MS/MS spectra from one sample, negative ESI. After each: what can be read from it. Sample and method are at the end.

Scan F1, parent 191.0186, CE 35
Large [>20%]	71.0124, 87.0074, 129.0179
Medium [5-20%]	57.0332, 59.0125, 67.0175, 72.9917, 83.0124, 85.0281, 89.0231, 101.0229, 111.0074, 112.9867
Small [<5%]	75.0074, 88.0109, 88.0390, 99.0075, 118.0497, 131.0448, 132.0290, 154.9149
The ion is C6H7O7-. It comes off at 7.0 min.

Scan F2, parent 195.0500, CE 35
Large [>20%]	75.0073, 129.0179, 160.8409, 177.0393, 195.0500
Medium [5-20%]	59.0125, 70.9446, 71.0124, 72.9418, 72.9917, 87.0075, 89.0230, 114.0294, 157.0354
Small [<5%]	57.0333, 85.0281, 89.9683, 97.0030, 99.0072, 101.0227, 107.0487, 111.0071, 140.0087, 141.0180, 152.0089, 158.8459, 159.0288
[M-H]- of C6H12O7; a weak lead is Gluconic acid, O=C(O)C(O)C(O)C(O)C(O)CO or something close to it. It comes off at 6.9 min.

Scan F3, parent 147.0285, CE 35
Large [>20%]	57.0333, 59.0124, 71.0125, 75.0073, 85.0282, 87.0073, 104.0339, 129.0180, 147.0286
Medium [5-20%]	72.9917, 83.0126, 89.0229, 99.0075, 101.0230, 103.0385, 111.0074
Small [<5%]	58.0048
Precursor loses H2O to 129.0180, CH2O2 to 101.0230, C2H4O2 to 87.0073. It comes off at 7.2 min.

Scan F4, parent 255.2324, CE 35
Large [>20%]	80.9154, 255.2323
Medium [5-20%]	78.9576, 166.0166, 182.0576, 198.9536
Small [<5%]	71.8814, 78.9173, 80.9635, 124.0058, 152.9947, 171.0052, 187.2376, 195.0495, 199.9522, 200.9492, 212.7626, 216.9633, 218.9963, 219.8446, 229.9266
Likely formula C16H32O2 ([M-H]-, ion C16H31O2-). It comes off at 7.1 min.

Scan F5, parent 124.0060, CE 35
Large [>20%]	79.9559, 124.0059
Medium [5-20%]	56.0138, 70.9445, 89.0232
Likely inorganic or metal-containing ion. A better scan would help confirm this. It comes off at 6.9 min.

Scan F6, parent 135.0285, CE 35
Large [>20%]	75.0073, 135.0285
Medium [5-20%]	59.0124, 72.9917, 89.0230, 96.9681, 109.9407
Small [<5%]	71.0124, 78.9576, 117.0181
Precursor loses CH2O2 to 89.0230, C2H4O2 to 75.0073. It comes off at 6.9 min.

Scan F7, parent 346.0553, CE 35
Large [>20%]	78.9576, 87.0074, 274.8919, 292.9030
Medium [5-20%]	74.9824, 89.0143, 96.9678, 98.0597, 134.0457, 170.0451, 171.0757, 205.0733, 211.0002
[M-H]- of C10H14N5O7P; a weak lead is adenosine 5'-monophosphate, Nc1ncnc2c1ncn2C1OC(COP(=O)(O)O)C(O)C1O or something close to it. The spectrum may be mixed. It comes off at 7.0 min.

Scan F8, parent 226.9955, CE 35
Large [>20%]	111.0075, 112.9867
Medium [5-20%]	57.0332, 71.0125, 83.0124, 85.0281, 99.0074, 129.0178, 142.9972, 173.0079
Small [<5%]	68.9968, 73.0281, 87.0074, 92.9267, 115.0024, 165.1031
The ion is C6H8ClO7-. Another ion of the same compound would help confirm this. It comes off at 7.0 min.

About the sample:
Sample origin: Mus musculus
Mass spectrometer: Thermo Q Exactive Orbitrap
Preparation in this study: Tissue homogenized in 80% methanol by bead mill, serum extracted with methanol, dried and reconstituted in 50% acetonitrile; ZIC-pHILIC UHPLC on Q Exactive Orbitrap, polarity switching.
Sample: health: normal pregnancy (euglycemic); material: fetal brain; time: embryonic day 10; genotype: wild type dam; treatment: 13C-glucose infusion of dam for 3 hours
Title: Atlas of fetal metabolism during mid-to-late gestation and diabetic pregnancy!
